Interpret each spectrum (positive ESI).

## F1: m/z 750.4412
over 50%: [750.4427 [C44H61N3NaO6+ precursor]]
15 to 50%: [314.1101 [C14H17N3NaO4+] 532.2763 [C29H39N3NaO5+]]
4 to 15%: [152.0061 [C3H3N3NaO3+] 184.0727 [C10H11NNaO+] 219.1736 [C15H23O+] 370.1722 [C18H25N3NaO4+]]
up to 4%: [185.0763 185.0929 [C11H14NaO+] 227.1990 241.1553 [C15H22NaO+] 588.3389]
Likely formula C44H61N3O6 ([M+Na]+, ion C44H61N3NaO6+). It comes off at 31.1 min.
Candidates for C44H61N3O6 [M+Na]+, with the chance of each: CC(C)(C)c1cc(Cn2c(=O)n(Cc3cc(C(C)(C)C)c(O)c(C(C)(C)C)c3)c(=O)n(Cc3cc(C(C)(C)C)c(O)c(C(C)(C)C)c3)c2=O)ccc1O (0.24) | CCCCc1cc(O)ccc1Cn1c(=O)n(Cc2cc(CCCC)c(O)c(CCCC)c2)c(=O)n(Cc2cc(CCCC)c(O)c(CCCC)c2)c1=O (0.03) | not listed (0.73)

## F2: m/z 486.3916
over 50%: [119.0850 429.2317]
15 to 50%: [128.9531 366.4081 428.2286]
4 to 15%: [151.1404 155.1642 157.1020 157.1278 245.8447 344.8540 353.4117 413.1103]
Tentative composition C31H52NO3+. A better scan would help confirm this. Much of the strong signal is not assigned to this ion. It comes off at 31.2 min.

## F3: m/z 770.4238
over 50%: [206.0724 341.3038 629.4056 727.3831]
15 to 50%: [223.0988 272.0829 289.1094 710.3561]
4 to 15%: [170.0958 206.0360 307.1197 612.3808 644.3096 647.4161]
Losses from the precursor: C2H8NO4P to 629.4056. Fragments with one fitting formula: 170.0958 C12H12N+. Formula: undetermined. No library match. It comes off at 31.3 min.

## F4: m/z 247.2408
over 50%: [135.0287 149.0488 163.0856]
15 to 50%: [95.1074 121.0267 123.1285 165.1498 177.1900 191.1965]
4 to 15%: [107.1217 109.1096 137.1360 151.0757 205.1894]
Ion formula C18H31+; adduct and structure open. A better scan would help confirm this. Much of the strong signal is not assigned to this ion. It comes off at 31.6 min.

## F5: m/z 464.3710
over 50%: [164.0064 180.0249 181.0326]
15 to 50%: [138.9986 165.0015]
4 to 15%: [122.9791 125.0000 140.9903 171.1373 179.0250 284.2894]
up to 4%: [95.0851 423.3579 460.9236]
Tentative composition C28H50NO4+. A better scan would help confirm this. Much of the strong signal is not assigned to this ion. It comes off at 31.6 min.

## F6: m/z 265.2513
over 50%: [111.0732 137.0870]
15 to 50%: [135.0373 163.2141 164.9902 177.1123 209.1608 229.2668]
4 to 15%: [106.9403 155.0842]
Ion formula C18H33O+; adduct and structure open. A better scan would help confirm this. Much of the strong signal is not assigned to this ion. It comes off at 31.7 min.

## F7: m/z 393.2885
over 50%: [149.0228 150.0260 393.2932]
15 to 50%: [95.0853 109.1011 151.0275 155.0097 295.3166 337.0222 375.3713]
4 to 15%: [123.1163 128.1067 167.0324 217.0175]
Fragments with one fitting formula: 128.1067 C7H14NO+, 123.1163 C9H15+, 109.1011 C8H13+, 95.0853 C7H11+. Formula: undetermined. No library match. It comes off at 31.8 min.

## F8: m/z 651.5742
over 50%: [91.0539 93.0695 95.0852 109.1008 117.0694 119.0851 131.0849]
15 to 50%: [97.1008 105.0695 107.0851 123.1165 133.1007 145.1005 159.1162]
Fragments with one fitting formula: 159.1162 C12H15+, 145.1005 C11H13+, 133.1007 C10H13+, 131.0849 C10H11+, 123.1165 C9H15+, 119.0851 C9H11+, 117.0694 C9H9+, 109.1008 C8H13+, 107.0851 C8H11+, 105.0695 C8H9+, 97.1008 C7H13+, 95.0852 C7H11+, 93.0695 C7H9+, 91.0539 C7H7+. Possible markers: 91.0539 (benzyl or tropylium). Ranked ion formulas (unconfirmed): C38H75N4O4+ 0.14. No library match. It comes off at 31.8 min.

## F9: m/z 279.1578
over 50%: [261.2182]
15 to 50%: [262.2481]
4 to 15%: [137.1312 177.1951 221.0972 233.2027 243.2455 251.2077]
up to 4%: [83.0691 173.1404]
Ion formula C16H23O4+; adduct and structure open. A better scan would help confirm this. Much of the strong signal is not assigned to this ion. It comes off at 31.8 min.

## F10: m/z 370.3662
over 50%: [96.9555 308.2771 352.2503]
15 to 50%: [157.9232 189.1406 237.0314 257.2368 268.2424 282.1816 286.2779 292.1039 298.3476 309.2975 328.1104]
Tentative composition C23H48NO2+. A better scan would help confirm this. It comes off at 31.9 min.

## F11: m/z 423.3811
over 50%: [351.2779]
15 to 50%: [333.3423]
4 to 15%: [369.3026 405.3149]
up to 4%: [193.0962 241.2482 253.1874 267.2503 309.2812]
Tentative composition C27H51O3+. A better scan would help confirm this. Much of the strong signal is not assigned to this ion. It comes off at 32.0 min.

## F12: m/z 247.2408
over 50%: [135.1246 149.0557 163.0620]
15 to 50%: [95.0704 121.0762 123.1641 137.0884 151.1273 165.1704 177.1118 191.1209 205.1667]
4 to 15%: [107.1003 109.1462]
Ion formula C18H31+; adduct and structure open. A better scan would help confirm this. Much of the strong signal is not assigned to this ion. It comes off at 32.5 min.

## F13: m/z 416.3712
over 50%: [101.0594 [C5H9O2+] 111.0436 [C6H7O2+] 129.0541 [C6H9O3+]]
15 to 50%: [128.9533 147.0638 400.3555]
4 to 15%: [95.0851 [C7H11+] 96.0612 109.1016 [C8H13+] 119.0856 [C9H11+] 137.9555 172.9634 188.1640 [C10H22NO2+] 269.2458 [C17H33O2+]]
Likely formula C24H46O4 ([M+NH4]+, ion C24H50NO4+). Class: Fatty Acyls. It comes off at 32.6 min.
Candidates for C24H46O4 [M+NH4]+, with the chance of each: 6-octadecoxy-6-oxohexanoic acid, CCCCCCCCCCCCCCCCCCOC(=O)CCCCC(=O)O (0.07) | 6-(16-methylheptadecoxy)-6-oxohexanoic acid, CC(C)CCCCCCCCCCCCCCCOC(=O)CCCCC(=O)O (0.07) | bis(7-methyloctyl) hexanedioate, CC(C)CCCCCCOC(=O)CCCCC(=O)OCCCCCCC(C)C (0.06) | not listed (0.80)

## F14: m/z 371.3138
over 50%: [111.0437 [C6H7O2+] 129.0541 [C6H9O3+]]
15 to 50%: [101.0594 [C5H9O2+] 112.0470 116.1064 130.0574 147.0645 [C6H11O4+]]
4 to 15%: [102.0627 148.0685 195.0350 196.0389 283.2618 [C18H35O2+ loss of C4H8O2] 286.0086 356.0670]
Tentatively Di(2-ethylhexyl) adipate, CCCCC(CC)COC(=O)CCCCC(=O)OCC(CC)CCCC (C22H42O4, [M+H]+). It comes off at 32.7 min.
Candidates for C22H42O4 [M+H]+, with the chance of each: Di(2-ethylhexyl) adipate, CCCCC(CC)COC(=O)CCCCC(=O)OCC(CC)CCCC (0.69) | Dioctyl adipate, CCCCCCCCOC(=O)CCCCC(=O)OCCCCCCCC (0.08) | not listed (0.23)

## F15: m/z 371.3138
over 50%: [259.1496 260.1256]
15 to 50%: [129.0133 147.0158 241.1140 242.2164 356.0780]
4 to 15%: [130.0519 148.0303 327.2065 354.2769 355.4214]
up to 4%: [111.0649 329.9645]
Ion formula C22H43O4+; adduct and structure open. A better scan would help confirm this. Much of the strong signal is not assigned to this ion. It comes off at 32.7 min.

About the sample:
Source: Mus musculus
Mass spectrometer: LTQ Orbitrap Velos
Study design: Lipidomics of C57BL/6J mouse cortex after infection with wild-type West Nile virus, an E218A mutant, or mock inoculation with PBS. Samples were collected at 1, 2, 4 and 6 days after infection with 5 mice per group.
Material: brain cortex
Treatment: mock (PBS)
Extract: MPLEx chloroform/methanol, lipid phase
Time: 6 days
Method: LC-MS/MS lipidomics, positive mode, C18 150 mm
Strain: C57BL/6J
Study: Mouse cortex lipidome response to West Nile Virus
